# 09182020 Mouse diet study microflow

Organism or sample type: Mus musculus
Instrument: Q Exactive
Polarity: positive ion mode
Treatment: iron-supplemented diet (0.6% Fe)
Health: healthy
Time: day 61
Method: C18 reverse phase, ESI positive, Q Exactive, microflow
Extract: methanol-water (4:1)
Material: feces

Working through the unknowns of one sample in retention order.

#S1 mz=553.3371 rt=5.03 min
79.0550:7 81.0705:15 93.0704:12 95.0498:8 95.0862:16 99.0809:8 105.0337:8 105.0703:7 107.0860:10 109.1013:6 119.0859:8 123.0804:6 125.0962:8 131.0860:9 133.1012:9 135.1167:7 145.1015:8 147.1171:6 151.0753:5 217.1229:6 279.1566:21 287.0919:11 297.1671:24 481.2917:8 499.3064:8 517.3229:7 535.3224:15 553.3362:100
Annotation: Ion formula probably C30H49O9+. A better scan would help confirm this.
Annotated peaks: 79.0550 = C6H7+; 81.0705 = C6H9+; 93.0704 = C7H9+; 95.0498 = C6H7O+; 95.0862 = C7H11+; 99.0809 = C6H11O+; 105.0337 = C7H5O+; 105.0703 = C8H9+; 107.0860 = C8H11+; 109.1013 = C8H13+; 119.0859 = C9H11+; 123.0804 = C8H11O+; 125.0962 = C8H13O+; 131.0860 = C10H11+; 145.1015 = C11H13+; 151.0753 = C9H11O2+; 217.1229 = C14H17O2+; 287.0919 = C16H15O5+; 499.3064 = C30H43O6+ (3 H2O lost); 553.3362 = precursor

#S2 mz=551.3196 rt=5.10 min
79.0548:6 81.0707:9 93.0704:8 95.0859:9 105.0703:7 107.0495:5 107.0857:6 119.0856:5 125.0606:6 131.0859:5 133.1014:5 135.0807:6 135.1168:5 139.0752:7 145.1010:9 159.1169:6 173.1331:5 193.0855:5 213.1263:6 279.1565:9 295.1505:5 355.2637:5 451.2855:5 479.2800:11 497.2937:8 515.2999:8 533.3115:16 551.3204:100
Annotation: Neutral losses: H2O to 533.3115, 2 H2O to 515.2999. Low-mass fragments fit 173.1331 C13H17+, 159.1169 C12H15+, 135.0807 C9H11O+, 131.0859 C10H11+, 125.0606 C7H9O2+, 119.0856 C9H11+, 107.0857 C8H11+, 107.0495 C7H7O+, 105.0703 C8H9+, 95.0859 C7H11+, 93.0704 C7H9+, 81.0707 C6H9+, 79.0548 C6H7+. No formula scored well. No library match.

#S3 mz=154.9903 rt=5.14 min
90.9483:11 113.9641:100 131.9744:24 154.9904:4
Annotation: Likely inorganic or metal-containing ion.

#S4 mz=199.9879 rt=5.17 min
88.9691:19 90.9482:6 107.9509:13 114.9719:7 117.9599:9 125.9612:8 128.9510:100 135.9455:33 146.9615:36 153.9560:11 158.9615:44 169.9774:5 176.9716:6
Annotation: Likely inorganic or metal-containing ion.

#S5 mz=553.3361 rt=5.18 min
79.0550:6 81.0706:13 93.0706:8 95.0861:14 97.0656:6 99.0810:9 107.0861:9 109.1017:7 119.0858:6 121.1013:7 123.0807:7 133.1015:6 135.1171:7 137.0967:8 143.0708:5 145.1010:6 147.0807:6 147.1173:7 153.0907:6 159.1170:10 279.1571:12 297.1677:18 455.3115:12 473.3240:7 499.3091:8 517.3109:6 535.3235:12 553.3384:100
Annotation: Ion formula probably C30H49O9+.
Candidates for C30H48O9 [M+H]+, with the chance of each: Pladienolide D, CCC(O)C(C)C1OC1CC(C)(O)C=CC=C(C)C1OC(=O)CC(O)CCC(C)(O)C(OC(C)=O)C=CC1C 0.12; Pladienolide E, CCC(O)C(C)(O)C1OC1CC(C)C=CC=C(C)C1OC(=O)CC(O)CCC(C)(O)C(OC(C)=O)C=CC1C 0.06; CCC1OC(CC(C)C=CC=C(C)C2OC(=O)CC(O)CCC(C)(O)C(OC(C)=O)C=CC2C)C(O)C1(C)O 0.04; not listed 0.78
Annotated peaks: 79.0550 = C6H7+; 81.0706 = C6H9+; 93.0706 = C7H9+; 95.0861 = C7H11+; 97.0656 = C6H9O+; 99.0810 = C6H11O+; 107.0861 = C8H11+; 109.1017 = C8H13+; 119.0858 = C9H11+; 123.0807 = C8H11O+; 137.0967 = C9H13O+; 143.0708 = C7H11O3+; 145.1010 = C11H13+; 147.0807 = C10H11O+; 153.0907 = C9H13O2+; 159.1170 = C12H15+; 553.3384 = precursor

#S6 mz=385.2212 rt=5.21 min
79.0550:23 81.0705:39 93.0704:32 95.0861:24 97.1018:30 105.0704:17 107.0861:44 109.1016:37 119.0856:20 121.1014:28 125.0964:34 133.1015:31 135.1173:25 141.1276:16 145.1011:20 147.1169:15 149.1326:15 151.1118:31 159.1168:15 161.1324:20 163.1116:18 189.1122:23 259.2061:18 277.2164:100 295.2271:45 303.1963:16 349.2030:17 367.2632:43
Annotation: Candidate ion formulas, none certain: C20H33O7+ 0.55. Under C20H33O7+: main product ions: 349.2030 C20H29O5+, 303.1963 C19H27O3+, 295.2271 C18H31O3+, 277.2164 C18H29O2+, 259.2061 C18H27O+, 189.1122 C9H17O4+, 163.1116 C11H15O+, 161.1324 C12H17+, 159.1168 C12H15+, 151.1118 C10H15O+, 149.1326 C11H17+, 145.1011 C11H13+, 141.1276 C9H17O+, 125.0964 C8H13O+, 119.0856 C9H11+, 109.1016 C8H13+, 107.0861 C8H11+, 105.0704 C8H9+, 97.1018 C7H13+, 95.0861 C7H11+, 93.0704 C7H9+, 81.0705 C6H9+, 79.0550 C6H7+. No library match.

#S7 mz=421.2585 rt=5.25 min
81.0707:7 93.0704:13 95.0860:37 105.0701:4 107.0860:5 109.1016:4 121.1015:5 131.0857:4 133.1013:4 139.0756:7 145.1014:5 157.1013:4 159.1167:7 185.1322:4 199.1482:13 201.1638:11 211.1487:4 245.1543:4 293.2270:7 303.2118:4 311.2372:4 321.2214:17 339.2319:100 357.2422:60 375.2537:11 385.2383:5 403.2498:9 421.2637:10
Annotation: Likely formula C24H36O6 ([M+H]+, ion C24H37O6+).
Annotated peaks: 81.0707 = C6H9+; 93.0704 = C7H9+; 95.0860 = C7H11+; 105.0701 = C8H9+; 107.0860 = C8H11+; 109.1016 = C8H13+; 139.0756 = C8H11O2+; 145.1014 = C11H13+; 157.1013 = C12H13+; 159.1167 = C12H15+; 199.1482 = C15H19+; 201.1638 = C15H21+; 293.2270 = C22H29+; 303.2118 = C23H27+; 321.2214 = C23H29O+; 339.2319 = C23H31O2+ (CH6O4 lost); 375.2537 = C23H35O4+ (CH2O2 lost); 385.2383 = C24H33O4+ (2 H2O lost); 403.2498 = C24H35O5+ (H2O lost); 421.2637 = precursor

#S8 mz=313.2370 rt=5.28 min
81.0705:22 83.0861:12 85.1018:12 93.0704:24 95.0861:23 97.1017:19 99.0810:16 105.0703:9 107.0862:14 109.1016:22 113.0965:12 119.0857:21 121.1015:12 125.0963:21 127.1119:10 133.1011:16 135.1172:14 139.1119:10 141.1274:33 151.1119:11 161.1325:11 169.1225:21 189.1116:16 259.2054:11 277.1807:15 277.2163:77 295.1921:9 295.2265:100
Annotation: Composition C18H33O4+; not identified further.
Annotated peaks: 81.0705 = C6H9+; 83.0861 = C6H11+; 85.1018 = C6H13+; 93.0704 = C7H9+; 95.0861 = C7H11+; 97.1017 = C7H13+; 99.0810 = C6H11O+; 105.0703 = C8H9+; 107.0862 = C8H11+; 109.1016 = C8H13+; 113.0965 = C7H13O+; 119.0857 = C9H11+; 125.0963 = C8H13O+; 127.1119 = C8H15O+; 139.1119 = C9H15O+; 141.1274 = C9H17O+; 151.1119 = C10H15O+; 161.1325 = C12H17+; 169.1225 = C10H17O2+; 277.2163 = C18H29O2+ (2 H2O lost)

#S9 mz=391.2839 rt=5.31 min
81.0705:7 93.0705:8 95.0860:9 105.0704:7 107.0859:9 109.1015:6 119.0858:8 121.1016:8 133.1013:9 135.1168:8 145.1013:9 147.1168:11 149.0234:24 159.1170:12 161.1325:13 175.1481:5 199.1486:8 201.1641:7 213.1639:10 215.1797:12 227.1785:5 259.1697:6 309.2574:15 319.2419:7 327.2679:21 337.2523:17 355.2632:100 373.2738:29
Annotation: Likely 12-Ketolithocholic acid, CC(CCC(=O)O)C1CCC2C3CCC4CC(O)CCC4(C)C3CC(=O)C12C or a close isomer (C24H38O4, [M+H]+).
Candidates for C24H38O4 [M+H]+, with the chance of each: 12-Ketolithocholic acid, CC(CCC(=O)O)C1CCC2C3CCC4CC(O)CCC4(C)C3CC(=O)C12C 0.28; 3beta-Hydroxy-11-oxo-5beta-cholan-24-oic Acid, CC(CCC(=O)O)C1CCC2C3CCC4CC(O)CCC4(C)C3C(=O)CC12C 0.12; 3alpha,7beta-Dihydroxy-5beta-chol-22-en-24-oic Acid, CC(C=CC(=O)O)C1CCC2C3C(O)CC4CC(O)CCC4(C)C3CCC12C 0.06; 7beta-Hydroxy-12-oxo-5beta-cholan-24-oic Acid, CC(CCC(=O)O)C1CCC2C3C(O)CC4CCCCC4(C)C3CC(=O)C12C 0.05; not listed 0.49
Annotated peaks: 81.0705 = C6H9+; 93.0705 = C7H9+; 95.0860 = C7H11+; 105.0704 = C8H9+; 107.0859 = C8H11+; 109.1015 = C8H13+; 119.0858 = C9H11+; 145.1013 = C11H13+; 149.0234 = C8H5O3+; 159.1170 = C12H15+; 161.1325 = C12H17+; 175.1481 = C13H19+; 199.1486 = C15H19+; 201.1641 = C15H21+; 213.1639 = C16H21+; 215.1797 = C16H23+; 259.1697 = C17H23O2+; 319.2419 = C24H31+ (H8O4 lost); 355.2632 = C24H35O2+ (2 H2O lost); 373.2738 = C24H37O3+ (H2O lost)

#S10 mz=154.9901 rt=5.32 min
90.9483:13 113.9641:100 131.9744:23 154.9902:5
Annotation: Likely inorganic or metal-containing ion.

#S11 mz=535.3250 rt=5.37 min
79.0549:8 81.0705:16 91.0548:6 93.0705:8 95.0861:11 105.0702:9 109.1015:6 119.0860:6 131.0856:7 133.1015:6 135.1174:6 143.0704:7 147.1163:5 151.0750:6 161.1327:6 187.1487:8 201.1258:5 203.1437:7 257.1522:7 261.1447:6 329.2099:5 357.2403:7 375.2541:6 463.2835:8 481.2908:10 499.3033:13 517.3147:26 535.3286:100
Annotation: Ion formula probably C30H47O8+. A better scan would help confirm this.
Annotated peaks: 79.0549 = C6H7+; 81.0705 = C6H9+; 91.0548 = C7H7+; 93.0705 = C7H9+; 95.0861 = C7H11+; 105.0702 = C8H9+; 109.1015 = C8H13+; 119.0860 = C9H11+; 131.0856 = C10H11+; 143.0704 = C7H11O3+; 151.0750 = C9H11O2+; 161.1327 = C12H17+; 187.1487 = C14H19+; 203.1437 = C14H19O+; 375.2541 = C23H35O4+; 535.3286 = precursor

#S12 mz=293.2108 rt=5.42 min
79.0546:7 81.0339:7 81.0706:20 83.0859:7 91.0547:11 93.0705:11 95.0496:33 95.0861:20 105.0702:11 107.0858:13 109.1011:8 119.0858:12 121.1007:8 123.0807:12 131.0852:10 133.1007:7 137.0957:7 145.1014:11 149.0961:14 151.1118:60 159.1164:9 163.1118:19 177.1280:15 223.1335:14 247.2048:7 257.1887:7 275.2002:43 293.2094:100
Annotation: Neutral losses: H2O to 275.2002. Low-mass fragments fit 163.1118 C11H15O+, 151.1118 C10H15O+, 149.0961 C10H13O+, 145.1014 C11H13+, 123.0807 C8H11O+, 119.0858 C9H11+, 109.1011 C8H13+, 107.0858 C8H11+, 105.0702 C8H9+, 95.0861 C7H11+, 95.0496 C6H7O+, 93.0705 C7H9+, 91.0547 C7H7+, 83.0859 C6H11+, 81.0706 C6H9+, 81.0339 C5H5O+, 79.0546 C6H7+. No formula scored well. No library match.

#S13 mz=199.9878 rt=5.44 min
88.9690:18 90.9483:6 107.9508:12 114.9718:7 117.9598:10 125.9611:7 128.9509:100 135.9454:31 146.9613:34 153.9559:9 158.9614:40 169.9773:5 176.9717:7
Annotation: Likely inorganic or metal-containing ion.

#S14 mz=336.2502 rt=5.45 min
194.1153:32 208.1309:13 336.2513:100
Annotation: Likely formula C18H35NO3 ([M+Na]+, ion C18H35NNaO3+). A better scan would help confirm this.
Candidates for C18H35NO3 [M+Na]+, with the chance of each: N-palmitoylglycine, CCCCCCCCCCCCCCCC(=O)NCC(=O)O 0.19; 9-(nonanoylamino)nonanoic Acid, CCCCCCCCC(=O)NCCCCCCCCC(=O)O 0.03; not listed 0.78
Annotated peaks: 194.1153 = C9H17NNaO2+; 208.1309 = C10H19NNaO2+; 336.2513 = precursor

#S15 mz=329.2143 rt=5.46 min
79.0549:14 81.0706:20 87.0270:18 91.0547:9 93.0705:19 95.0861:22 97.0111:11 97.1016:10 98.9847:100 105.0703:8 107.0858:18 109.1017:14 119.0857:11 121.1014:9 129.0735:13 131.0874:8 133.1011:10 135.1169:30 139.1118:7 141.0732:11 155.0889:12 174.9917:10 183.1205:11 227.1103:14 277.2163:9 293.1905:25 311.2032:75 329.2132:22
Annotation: Ion formula probably C18H33O3S+.
Annotated peaks: 79.0549 = C6H7+; 81.0706 = C6H9+; 87.0270 = C4H7S+; 91.0547 = C7H7+; 93.0705 = C7H9+; 95.0861 = C7H11+; 97.0111 = C5H5S+; 97.1016 = C7H13+; 105.0703 = C8H9+; 107.0858 = C8H11+; 109.1017 = C8H13+; 119.0857 = C9H11+; 129.0735 = C7H13S+; 139.1118 = C9H15O+; 141.0732 = C8H13S+; 155.0889 = C9H15S+; 183.1205 = C11H19S+; 227.1103 = C12H19O2S+; 277.2163 = C18H29O2+ (H4OS lost); 329.2132 = precursor

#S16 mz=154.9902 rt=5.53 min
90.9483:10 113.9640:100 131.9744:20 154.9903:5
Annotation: Likely inorganic or metal-containing ion.

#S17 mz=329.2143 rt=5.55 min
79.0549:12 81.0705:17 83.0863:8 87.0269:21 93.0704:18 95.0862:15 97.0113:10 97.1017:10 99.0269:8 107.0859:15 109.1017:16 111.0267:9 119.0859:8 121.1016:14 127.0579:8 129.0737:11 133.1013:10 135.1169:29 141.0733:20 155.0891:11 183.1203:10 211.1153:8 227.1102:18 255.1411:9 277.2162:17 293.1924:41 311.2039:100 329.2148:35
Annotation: Ion formula probably C18H33O3S+.
Annotated peaks: 79.0549 = C6H7+; 81.0705 = C6H9+; 83.0863 = C6H11+; 87.0269 = C4H7S+; 93.0704 = C7H9+; 95.0862 = C7H11+; 97.0113 = C5H5S+; 97.1017 = C7H13+; 99.0269 = C5H7S+; 107.0859 = C8H11+; 109.1017 = C8H13+; 111.0267 = C6H7S+; 119.0859 = C9H11+; 127.0579 = C7H11S+; 129.0737 = C7H13S+; 141.0733 = C8H13S+; 155.0891 = C9H15S+; 183.1203 = C11H19S+; 211.1153 = C12H19OS+; 227.1102 = C12H19O2S+; 255.1411 = C14H23O2S+ (C4H10O lost); 277.2162 = C18H29O2+ (H4OS lost); 311.2039 = C18H31O2S+ (H2O lost); 329.2148 = precursor

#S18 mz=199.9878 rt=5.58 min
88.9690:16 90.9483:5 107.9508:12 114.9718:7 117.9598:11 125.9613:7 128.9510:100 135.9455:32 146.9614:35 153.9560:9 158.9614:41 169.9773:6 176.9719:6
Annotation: Likely inorganic or metal-containing ion.

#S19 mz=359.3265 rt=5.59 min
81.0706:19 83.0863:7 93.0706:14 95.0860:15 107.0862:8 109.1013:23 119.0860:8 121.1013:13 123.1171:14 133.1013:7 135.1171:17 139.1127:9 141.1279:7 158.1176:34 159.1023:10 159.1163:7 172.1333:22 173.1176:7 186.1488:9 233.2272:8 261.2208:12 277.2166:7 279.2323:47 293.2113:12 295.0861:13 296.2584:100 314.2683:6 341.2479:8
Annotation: Ion formula probably C20H43N2O3+.
Annotated peaks: 81.0706 = C6H9+; 83.0863 = C6H11+; 93.0706 = C7H9+; 95.0860 = C7H11+; 107.0862 = C8H11+; 109.1013 = C8H13+; 119.0860 = C9H11+; 123.1171 = C9H15+; 139.1127 = C9H15O+; 141.1279 = C9H17O+; 158.1176 = C8H16NO2+; 159.1023 = C8H15O3+; 172.1333 = C9H18NO2+; 173.1176 = C9H17O3+; 186.1488 = C10H20NO2+; 233.2272 = C17H29+; 296.2584 = C18H34NO2+ (C2H9NO lost)
